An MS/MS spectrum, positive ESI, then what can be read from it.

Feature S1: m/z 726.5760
95.0901 0.186; 107.0888 0.085; 109.1024 0.082; 119.0909 0.239; 121.1089 0.083; 123.1224 0.114; 133.1073 0.135; 149.1421 0.091; 163.1540 0.085; 184.0813 0.090; 263.2496 0.106; 266.2968 0.206; 279.2802 0.223; 313.2957 0.084; 332.3129 0.110 "C19H42NO3+"; 337.2911 0.714; 338.2927 0.270; 339.3055 0.267 "C25H39+"; 361.2930 0.134; 362.2956 0.121; 363.3065 1.000; 364.2805 0.133; 364.3082 0.301; 390.2983 0.103 "C24H40NO3+"; 392.3128 0.117 "C24H42NO3+"; 585.5523 0.126; 586.5457 0.093; 726.5848 0.128 "precursor"
Interpretation: Ion formula probably C42H81NO6P+. This ion alone may not settle the call. Retention time: 762 s.

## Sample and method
Organism or sample type: Homo sapiens
MS platform: maXis
Material: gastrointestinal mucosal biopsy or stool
Method: organic extract, maXis
Data set: Human dataset
MassIVE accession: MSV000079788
